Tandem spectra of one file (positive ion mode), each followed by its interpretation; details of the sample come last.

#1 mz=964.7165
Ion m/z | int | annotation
85.1014 | 100 | C6H13+
87.0443 | 9 | C4H7O2+
89.0599 | 40 | C4H9O2+
99.1170 | 8 | C7H15+
117.0911 | 24 | C6H13O2+
133.0861 | 30 | C6H13O3+
177.1124 | 11 | C8H17O4+
199.2059 | 18 | C13H27O+
257.2477 | 29 | C16H33O2+
447.3475 | 8 | C28H47O4+
Call: Likely formula C48H98O17 ([M+NH4]+, ion C48H102NO17+). Class: Organooxygen compounds. Eluted at 5.8 min.
Candidates for C48H98O17 [M+NH4]+, with the chance of each: CCCCCCCCCCOCC(C)OCC(C)OCC(C)OCC(C)OCC(C)OCC(C)OCCOCCOCCOCCOCCOCCOCCOCCOCCOCCO (in silico) (0.19) | not listed (0.81)

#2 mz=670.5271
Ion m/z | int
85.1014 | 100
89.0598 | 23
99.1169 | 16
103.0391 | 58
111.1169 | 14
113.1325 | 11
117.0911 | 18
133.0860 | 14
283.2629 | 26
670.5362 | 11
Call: Low-mass fragments fit 113.1325 C8H17+, 111.1169 C8H15+, 103.0391 C4H7O3+, 99.1169 C7H15+, 89.0598 C4H9O2+, 85.1014 C6H13+. Often a marker: 89.0598 (polyethylene glycol unit); isomers are possible. Formula candidates: C38H72NO8+ (100% of fragment height). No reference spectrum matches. Eluted at 5.8 min.

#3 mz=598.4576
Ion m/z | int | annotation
85.1014 | 76 | C6H13+
87.0442 | 29 | C4H7O2+
89.0599 | 77 | C4H9O2+
99.1170 | 11 | C7H15+
103.0391 | 100 | C4H7O3+
133.0860 | 63 | C6H13O3+
147.0654 | 15 | C6H11O4+
177.1123 | 18 | C8H17O4+
235.1180 | 12 | C10H19O6+
341.1811 | 25 | C14H29O9+
Call: Likely CCCCCCCCCCCCCCOCCOCCOCCOCCOCCOCCOCCOCC(=O)O or a close isomer (C30H60O10, [M+NH4]+). Class: Carboxylic acids and derivatives. Eluted at 5.6 min.
Candidates for C30H60O10 [M+NH4]+, with the chance of each: CCCCCCCCCCCCCCOCCOCCOCCOCCOCCOCCOCCOCC(=O)O (0.71) | not listed (0.29)

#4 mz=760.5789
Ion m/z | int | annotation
85.1014 | 100 | C6H13+
87.0442 | 9 | C4H7O2+
89.0598 | 60 | C4H9O2+
99.1169 | 10 | C7H15+
117.0911 | 22 | C6H13O2+
133.0860 | 47 | C6H13O3+
177.1122 | 16 | C8H17O4+
199.2057 | 19 | C13H27O+
257.2475 | 33 | C16H33O2+
371.2284 | 10 | C16H35O9+
Call: Tentatively CCCCCCCCCCCCCCOCCOCCOCCOCCOCCOCCOCCOCCOCCOCCOCCOCCO or a related isomer (C38H78O13, [M+NH4]+). Class: Organooxygen compounds. Eluted at 5.6 min.

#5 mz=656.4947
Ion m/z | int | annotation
85.1014 | 100 | C6H13+
87.0442 | 25 | C4H7O2+
89.0598 | 35 | C4H9O2+
99.1169 | 17 | C7H15+
103.0391 | 100 | C4H7O3+
113.1326 | 15 | C8H17+
133.0860 | 28 | C6H13O3+
147.0654 | 15 | C6H11O4+
183.2110 | 23 | C13H27+
341.1810 | 20 | C14H29O9+
Call: Tentatively CCCCCCCCCCCCCCCOCCOCCOCCOCCOCCOCCOCCOCCOCC(=O)O or a related isomer (C33H66O11, [M+NH4]+). Class: Carboxylic acids and derivatives. Eluted at 5.7 min.
Candidates for C33H66O11 [M+NH4]+, with the chance of each: CCCCCCCCCCCCCCCOCCOCCOCCOCCOCCOCCOCCOCCOCC(=O)O (0.35) | not listed (0.65)

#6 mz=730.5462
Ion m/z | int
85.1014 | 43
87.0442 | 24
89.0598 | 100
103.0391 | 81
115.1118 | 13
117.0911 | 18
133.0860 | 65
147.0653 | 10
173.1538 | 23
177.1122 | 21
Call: Low-mass fragments fit 103.0391 C4H7O3+, 89.0598 C4H9O2+, 87.0442 C4H7O2+, 85.1014 C6H13+. Often a marker: 89.0598 (polyethylene glycol unit); isomers are possible. Formula candidates: C40H76NO10+ (97% of fragment height). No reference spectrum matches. Eluted at 5.6 min.

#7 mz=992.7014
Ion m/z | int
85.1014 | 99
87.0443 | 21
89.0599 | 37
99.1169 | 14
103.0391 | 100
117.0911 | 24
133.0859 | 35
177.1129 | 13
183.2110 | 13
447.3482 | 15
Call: Low-mass fragments fit 103.0391 C4H7O3+, 99.1169 C7H15+, 89.0599 C4H9O2+, 87.0443 C4H7O2+, 85.1014 C6H13+. Often a marker: 89.0599 (polyethylene glycol unit); isomers are possible. No formula scored well. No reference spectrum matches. Eluted at 5.8 min.

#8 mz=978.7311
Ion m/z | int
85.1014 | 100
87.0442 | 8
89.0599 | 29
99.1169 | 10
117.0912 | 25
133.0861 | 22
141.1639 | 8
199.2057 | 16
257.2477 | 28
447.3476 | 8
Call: Low-mass fragments fit 141.1639 C10H21+, 99.1169 C7H15+, 89.0599 C4H9O2+, 87.0442 C4H7O2+, 85.1014 C6H13+. Often a marker: 89.0599 (polyethylene glycol unit); isomers are possible. No formula scored well. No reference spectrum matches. Eluted at 5.9 min.

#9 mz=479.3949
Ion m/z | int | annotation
85.1014 | 100 | C6H13+
89.0599 | 35 | 
99.1170 | 8 | C7H15+
117.0912 | 19 | C6H13O2+
133.0861 | 9 | 
147.1019 | 6 | C7H15O3+
149.0235 | 10 | 
199.2059 | 6 | C13H27O+
257.2479 | 11 | C16H33O2+
447.3473 | 8 | 
Call: Best ion formula, uncertain: C26H55O7+. Eluted at 5.7 min.

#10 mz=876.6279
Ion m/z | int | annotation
85.1014 | 63 | C6H13+
87.0442 | 21 | C4H7O2+
89.0598 | 48 | C4H9O2+
99.1169 | 9 | C7H15+
103.0391 | 100 | C4H7O3+
133.0860 | 39 | C6H13O3+
147.0653 | 12 | C6H11O4+
177.1123 | 13 | C8H17O4+
447.3469 | 9 | C28H47O4+
876.6268 | 15 | precursor
Call: Best ion formula, uncertain: C43H90NO16+. Eluted at 5.7 min.
Candidates for C43H86O16 [M+NH4]+, with the chance of each: CCCCCCCCCCCCCCCOCCOCCOCCOCCOCCOCCOCCOCCOCCOCCOCCOCCOCCOCC(=O)O (in silico) (0.09) | CCCCCCCCCCCCCCCOC(=O)COCCOCCOCCOCCOCCOCCOCCOCCOCCOCCOCCOCCOCCO (in silico) (0.03) | not listed (0.88)

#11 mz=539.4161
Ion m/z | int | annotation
85.1014 | 20 | C6H13+
87.0442 | 5 | C4H7O2+
89.0598 | 100 | C4H9O2+
97.1013 | 3 | 
99.1169 | 3 | 
111.1170 | 2 | 
117.0911 | 5 | C6H13O2+
133.0860 | 49 | C6H13O3+
177.1122 | 12 | C8H17O4+
257.2474 | 3 | 
Call: Likely Octaethylene glycol monododecyl ether, CCCCCCCCCCCCOCCOCCOCCOCCOCCOCCOCCOCCO or a close isomer (C28H58O9, [M+H]+). Class: Organooxygen compounds. Eluted at 5.5 min.
Candidates for C28H58O9 [M+H]+, with the chance of each: Octaethylene glycol monododecyl ether, CCCCCCCCCCCCOCCOCCOCCOCCOCCOCCOCCOCCO (0.77) | not listed (0.23)

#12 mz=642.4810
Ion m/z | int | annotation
85.1014 | 69 | C6H13+
87.0442 | 30 | C4H7O2+
89.0599 | 81 | C4H9O2+
103.0391 | 100 | C4H7O3+
131.0704 | 10 | C6H11O3+
133.0860 | 64 | C6H13O3+
147.0654 | 14 | C6H11O4+
177.1123 | 21 | C8H17O4+
385.2074 | 20 | C16H33O10+
642.4814 | 11 | precursor
Call: Tentatively CCCCCCCCCCCCCCOCCOCCOCCOCCOCCOCCOCCOCCOCC(=O)O or a related isomer (C32H64O11, [M+NH4]+). Class: Carboxylic acids and derivatives. Eluted at 5.6 min.
Candidates for C32H64O11 [M+NH4]+, with the chance of each: CCCCCCCCCCCCCCOCCOCCOCCOCCOCCOCCOCCOCCOCC(=O)O (0.58) | not listed (0.42)

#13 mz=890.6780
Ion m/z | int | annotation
85.1014 | 100 | C6H13+
89.0599 | 26 | C4H9O2+
99.1170 | 9 | C7H15+
117.0911 | 26 | C6H13O2+
133.0860 | 19 | C6H13O3+
141.1639 | 8 | C10H21+
199.2058 | 18 | C13H27O+
257.2475 | 33 | C16H33O2+
447.3476 | 6 | C28H47O4+
890.6773 | 6 | precursor
Call: Best ion formula, uncertain: C45H96NO15+. Eluted at 5.9 min.
Candidates for C45H92O15 [M+NH4]+, with the chance of each: CCCCCCCCCCOCC(C)OCC(C)OCC(C)OCC(C)OCC(C)OCC(C)OCC(C)OCCOCCOCCOCCOCCOCCOCCO (in silico) (0.19) | not listed (0.81)

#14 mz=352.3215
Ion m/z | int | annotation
81.0701 | 69 | C6H9+
83.0858 | 24 | C6H11+
95.0856 | 77 | C7H11+
97.1013 | 17 | C7H13+
109.1013 | 46 | C8H13+
121.1013 | 14 | C9H13+
123.1169 | 26 | C9H15+
317.2839 | 17 | C22H37O+ (loss of H2O + NH3)
335.2945 | 100 | C22H39O2+ (loss of NH3)
352.3219 | 25 | precursor
Call: Likely formula C22H38O2 ([M+NH4]+, ion C22H42NO2+). Eluted at 5.6 min.

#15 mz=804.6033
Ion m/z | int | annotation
85.1014 | 100 | C6H13+
87.0442 | 12 | C4H7O2+
89.0599 | 66 | C4H9O2+
99.1169 | 10 | C7H15+
117.0911 | 22 | C6H13O2+
133.0860 | 49 | C6H13O3+
141.1638 | 7 | C10H21+
177.1123 | 15 | C8H17O4+
199.2058 | 17 | C13H27O+
257.2476 | 28 | C16H33O2+
Call: Likely formula C40H82O14 ([M+NH4]+, ion C40H86NO14+). Class: Organooxygen compounds. Eluted at 5.6 min.
Candidates for C40H82O14 [M+NH4]+, with the chance of each: CCCCCCCCCCOCC(C)OCC(C)OCC(C)OCC(C)OCCOCCOCCOCCOCCOCCOCCOCCOCCO (in silico) (0.22) | not listed (0.78)

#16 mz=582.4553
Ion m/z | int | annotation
85.1014 | 100 | C6H13+
87.0443 | 12 | C4H7O2+
89.0599 | 14 | C4H9O2+
99.1170 | 17 | C7H15+
103.0391 | 54 | C4H7O3+
113.1326 | 15 | C8H17+
117.0912 | 24 | C6H13O2+
163.0968 | 13 | C7H15O4+
183.2110 | 21 | C13H27+
283.2631 | 17 | C18H35O2+
Call: Best ion formula, uncertain: C30H64NO9+. A better scan would help confirm this. Eluted at 5.8 min.
Candidates for C30H60O9 [M+NH4]+, with the chance of each: CCCCCCCCCCCCCCCCOCCOCCOCCOCCOCCOCCOCC(=O)O (0.17) | CCCCCCCCCCCCCCCC(=O)OCCOCCOCCOCCOCCOCCOCCO (0.03) | CCCCCCCCCCCCCCCCOC(=O)COCCOCCOCCOCCOCCOCCO (in silico) (0.03) | not listed (0.77)

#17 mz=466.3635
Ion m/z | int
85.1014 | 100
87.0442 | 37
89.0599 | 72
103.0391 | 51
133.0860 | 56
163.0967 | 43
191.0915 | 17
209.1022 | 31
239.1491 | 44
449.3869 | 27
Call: Low-mass fragments fit 103.0391 C4H7O3+, 89.0599 C4H9O2+, 87.0442 C4H7O2+, 85.1014 C6H13+. Often a marker: 89.0599 (polyethylene glycol unit); isomers are possible. No formula scored well. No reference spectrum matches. Eluted at 5.7 min.

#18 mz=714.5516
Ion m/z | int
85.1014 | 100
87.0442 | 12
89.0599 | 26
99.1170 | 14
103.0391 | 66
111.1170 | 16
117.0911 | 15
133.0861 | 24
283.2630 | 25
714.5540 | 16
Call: Formula candidates: C40H76NO9+ (96% of fragment height). If right, neutral C40H75NO9, [M+H]+. Assuming C40H76NO9+: main product ions: 283.2630 C18H35O2+, 117.0911 C6H13O2+, 111.1170 C8H15+, 103.0391 C4H7O3+, 99.1170 C7H15+, 87.0442 C4H7O2+, 85.1014 C6H13+. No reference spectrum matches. Eluted at 5.7 min.

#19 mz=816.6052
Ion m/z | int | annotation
85.1014 | 100 | C6H13+
87.0443 | 15 | C4H7O2+
89.0599 | 36 | C4H9O2+
99.1170 | 17 | C7H15+
103.0391 | 60 | C4H7O3+
113.1327 | 15 | C8H17+
117.0912 | 26 | C6H13O2+
133.0861 | 20 | C6H13O3+
183.2109 | 22 | C13H27+
816.6099 | 18 | precursor
Call: Best ion formula, uncertain: C41H86NO14+. The call may need more than this one scan. Eluted at 5.9 min.

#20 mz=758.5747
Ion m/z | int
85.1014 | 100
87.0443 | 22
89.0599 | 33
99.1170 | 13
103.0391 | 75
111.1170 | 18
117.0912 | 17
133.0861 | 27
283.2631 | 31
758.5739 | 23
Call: Low-mass fragments fit 111.1170 C8H15+, 103.0391 C4H7O3+, 99.1170 C7H15+, 89.0599 C4H9O2+, 87.0443 C4H7O2+, 85.1014 C6H13+. Often a marker: 89.0599 (polyethylene glycol unit); isomers are possible. Formula candidates: C42H80NO10+ (96% of fragment height). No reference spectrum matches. Eluted at 5.7 min.

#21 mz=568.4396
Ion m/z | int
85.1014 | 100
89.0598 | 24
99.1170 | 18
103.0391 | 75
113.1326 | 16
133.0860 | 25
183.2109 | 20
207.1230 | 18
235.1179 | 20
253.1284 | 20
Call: Low-mass fragments fit 113.1326 C8H17+, 103.0391 C4H7O3+, 99.1170 C7H15+, 89.0598 C4H9O2+, 85.1014 C6H13+. Often a marker: 89.0598 (polyethylene glycol unit); isomers are possible. Formula candidates: C29H62NO9+ (100% of fragment height). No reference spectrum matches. Eluted at 5.7 min.

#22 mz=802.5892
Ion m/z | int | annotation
85.1014 | 100 | C6H13+
87.0442 | 21 | C4H7O2+
89.0599 | 35 | C4H9O2+
99.1169 | 17 | C7H15+
103.0391 | 85 | C4H7O3+
113.1326 | 13 | C8H17+
117.0911 | 17 | C6H13O2+
133.0860 | 30 | C6H13O3+
283.2629 | 15 | C18H35O2+
802.5907 | 18 | precursor
Call: Tentatively CCCCCCCCCCCCCCCCOCCOCCOCCOCCOCCOCCOCCOCCOCCOCCOCCOCC(=O)O or a related isomer (C40H80O14, [M+NH4]+). Eluted at 5.8 min.
Candidates for C40H80O14 [M+NH4]+, with the chance of each: CCCCCCCCCCCCCCCCOCCOCCOCCOCCOCCOCCOCCOCCOCCOCCOCCOCC(=O)O (0.58) | not listed (0.42)

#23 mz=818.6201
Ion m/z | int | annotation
85.1014 | 100 | C6H13+
89.0599 | 37 | C4H9O2+
99.1170 | 10 | C7H15+
117.0911 | 23 | C6H13O2+
133.0861 | 28 | C6H13O3+
141.1639 | 8 | C10H21+
177.1124 | 9 | C8H17O4+
199.2059 | 18 | C13H27O+
257.2476 | 31 | C16H33O2+
371.2279 | 7 | C16H35O9+
Call: Likely formula C41H84O14 ([M+NH4]+, ion C41H88NO14+). Class: Organooxygen compounds. Eluted at 5.7 min.
Candidates for C41H84O14 [M+NH4]+, with the chance of each: CCCCCCCCCCOCC(C)OCC(C)OCC(C)OCC(C)OCC(C)OCCOCCOCCOCCOCCOCCOCCOCCO (in silico) (0.21) | not listed (0.79)

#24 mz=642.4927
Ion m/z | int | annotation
85.1014 | 61 | C6H13+
87.0442 | 23 | C4H7O2+
89.0598 | 98 | 
103.0391 | 100 | C4H7O3+
131.0704 | 11 | C6H11O3+
133.0860 | 74 | 
147.0653 | 13 | C6H11O4+
177.1123 | 25 | 
235.1177 | 9 | C10H19O6+
385.2072 | 19 | C19H31NO7+•
Call: Best ion formula, uncertain: C36H68NO8+. Eluted at 5.6 min.

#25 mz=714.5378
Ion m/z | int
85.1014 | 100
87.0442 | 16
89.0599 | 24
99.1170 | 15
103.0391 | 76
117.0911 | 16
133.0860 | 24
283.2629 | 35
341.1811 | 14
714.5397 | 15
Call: Low-mass fragments fit 103.0391 C4H7O3+, 99.1170 C7H15+, 89.0599 C4H9O2+, 87.0442 C4H7O2+, 85.1014 C6H13+. Often a marker: 89.0599 (polyethylene glycol unit); isomers are possible. No formula scored well. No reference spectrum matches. Eluted at 5.8 min.

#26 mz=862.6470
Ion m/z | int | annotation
85.1014 | 100 | C6H13+
87.0443 | 9 | C4H7O2+
89.0599 | 49 | C4H9O2+
99.1169 | 10 | C7H15+
117.0911 | 25 | C6H13O2+
133.0860 | 36 | C6H13O3+
177.1123 | 12 | C8H17O4+
199.2058 | 18 | C13H27O+
257.2475 | 33 | C16H33O2+
862.6463 | 8 | precursor
Call: Likely formula C43H88O15 ([M+NH4]+, ion C43H92NO15+). Class: Organooxygen compounds. Eluted at 5.7 min.
Candidates for C43H88O15 [M+NH4]+, with the chance of each: CCCCCCCCCCOCC(C)OCC(C)OCC(C)OCC(C)OCC(C)OCCOCCOCCOCCOCCOCCOCCOCCOCCO (in silico) (0.22) | not listed (0.78)

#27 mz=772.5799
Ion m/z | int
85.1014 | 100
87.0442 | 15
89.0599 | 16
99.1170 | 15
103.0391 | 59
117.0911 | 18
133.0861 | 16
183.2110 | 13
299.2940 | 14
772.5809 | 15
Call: Low-mass fragments fit 103.0391 C4H7O3+, 99.1170 C7H15+, 89.0599 C4H9O2+, 87.0442 C4H7O2+, 85.1014 C6H13+. Often a marker: 89.0599 (polyethylene glycol unit); isomers are possible. No formula scored well. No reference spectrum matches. Eluted at 5.8 min.

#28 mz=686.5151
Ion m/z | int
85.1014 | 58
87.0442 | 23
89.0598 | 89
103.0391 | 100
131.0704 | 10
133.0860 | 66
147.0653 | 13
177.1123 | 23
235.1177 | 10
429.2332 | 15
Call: Low-mass fragments fit 103.0391 C4H7O3+, 89.0598 C4H9O2+, 87.0442 C4H7O2+, 85.1014 C6H13+. Often a marker: 89.0598 (polyethylene glycol unit); isomers are possible. No formula scored well. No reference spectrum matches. Eluted at 5.6 min.

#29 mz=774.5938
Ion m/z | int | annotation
85.1014 | 100 | C6H13+
89.0599 | 33 | C4H9O2+
99.1170 | 9 | C7H15+
117.0911 | 22 | C6H13O2+
133.0860 | 26 | C6H13O3+
141.1639 | 7 | C10H21+
177.1123 | 8 | C8H17O4+
199.2058 | 17 | C13H27O+
257.2476 | 32 | C16H33O2+
327.2016 | 8 | C14H31O8+
Call: Likely formula C39H80O13 ([M+NH4]+, ion C39H84NO13+). Eluted at 5.7 min.
Candidates for C39H80O13 [M+NH4]+, with the chance of each: CCCCCCCCCCOCC(C)OCC(C)OCC(C)OCC(C)OCC(C)OCCOCCOCCOCCOCCOCCOCCO (in silico) (0.22) | not listed (0.78)

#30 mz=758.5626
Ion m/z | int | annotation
85.1014 | 100 | C6H13+
87.0442 | 19 | C4H7O2+
89.0599 | 29 | C4H9O2+
99.1169 | 14 | C7H15+
103.0391 | 84 | C4H7O3+
117.0911 | 16 | C6H13O2+
133.0860 | 23 | C6H13O3+
183.2109 | 16 | C13H27+
385.2072 | 14 | C16H33O10+
758.5648 | 17 | precursor
Call: Tentatively CCCCCCCCCCCCCCCCOCCOCCOCCOCCOCCOCCOCCOCCOCCOCCOCC(=O)O or a related isomer (C38H76O13, [M+NH4]+). Eluted at 5.8 min.
Candidates for C38H76O13 [M+NH4]+, with the chance of each: CCCCCCCCCCCCCCCCOCCOCCOCCOCCOCCOCCOCCOCCOCCOCCOCC(=O)O (0.63) | not listed (0.37)

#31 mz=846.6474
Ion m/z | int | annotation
85.1014 | 30 | C6H13+
89.0599 | 15 | C4H9O2+
101.0962 | 19 | C6H13O+
103.0391 | 24 | C4H7O3+
115.0755 | 12 | C6H11O2+
115.1119 | 62 | C7H15O+
117.0911 | 58 | C6H13O2+
173.1538 | 100 | C10H21O2+
175.1331 | 13 | C9H19O3+
231.1958 | 12 | C13H27O3+
Call: Likely formula C43H88O14 ([M+NH4]+, ion C43H92NO14+). Eluted at 5.8 min.
Candidates for C43H88O14 [M+NH4]+, with the chance of each: CCCCOCC(C)OCC(C)OCC(C)OCC(C)OCC(C)OCC(C)OCC(C)OCC(C)OCC(C)OCC(C)OCC(C)OCC(C)OCC(C)O (in silico) (0.17) | CCCCOC(C)COC(C)COC(C)COC(C)COC(C)COC(C)COC(C)COC(C)COC(C)COC(C)COC(C)COC(C)COC(C)CO (0.09) | not listed (0.74)

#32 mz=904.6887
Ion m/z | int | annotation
85.1014 | 16 | C6H13+
101.0963 | 16 | C6H13O+
103.0391 | 12 | C4H7O3+
115.0755 | 10 | C6H11O2+
115.1119 | 63 | C7H15O+
117.0911 | 51 | C6H13O2+
173.1539 | 100 | C10H21O2+
175.1331 | 12 | C9H19O3+
231.1956 | 11 | C13H27O3+
447.3472 | 11 | C28H47O4+
Call: Best ion formula, uncertain: C46H98NO15+. Eluted at 5.8 min.
Candidates for C46H94O15 [M+NH4]+, with the chance of each: CCCCOCC(C)OCC(C)OCC(C)OCC(C)OCC(C)OCC(C)OCC(C)OCC(C)OCC(C)OCC(C)OCC(C)OCC(C)OCC(C)OCC(C)O (0.43) | CCCCOC(C)COC(C)COC(C)COC(C)COC(C)COC(C)COC(C)COC(C)COC(C)COC(C)COC(C)COC(C)COC(C)COC(C)CO (0.09) | not listed (0.48)

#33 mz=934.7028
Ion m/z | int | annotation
85.1014 | 100 | C6H13+
87.0442 | 8 | C4H7O2+
89.0599 | 34 | C4H9O2+
99.1169 | 9 | C7H15+
117.0912 | 26 | C6H13O2+
133.0861 | 25 | C6H13O3+
177.1122 | 7 | C8H17O4+
199.2058 | 15 | C13H27O+
257.2477 | 29 | C16H33O2+
447.3466 | 8 | C28H47O4+
Call: Likely formula C47H96O16 ([M+NH4]+, ion C47H100NO16+). Eluted at 5.9 min.

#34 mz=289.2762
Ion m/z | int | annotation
85.1014 | 14 | C6H13+
89.0598 | 14 | 
95.0856 | 7 | C7H11+ (loss of C10H26O3)
107.0704 | 15 | C4H11O3+ (loss of C13H26)
107.0855 | 2 | 
109.1013 | 4 | C8H13+ (loss of C9H24O3)
121.1013 | 4 | 
135.1169 | 7 | C10H15+ (loss of C7H22O3)
149.1326 | 3 | 
191.1795 | 100 | C14H23+ (loss of C3H14O3)
Call: Best ion formula, uncertain: C17H37O3+. A better scan would help confirm this. Eluted at 5.6 min.

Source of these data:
Organism: Amycolatopsis
Instrument: Q-Exactive
Preparation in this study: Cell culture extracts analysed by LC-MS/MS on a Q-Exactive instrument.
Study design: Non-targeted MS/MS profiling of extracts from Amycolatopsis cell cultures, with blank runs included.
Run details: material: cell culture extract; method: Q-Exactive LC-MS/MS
Dataset: Amycolatopsis Extracts
MassIVE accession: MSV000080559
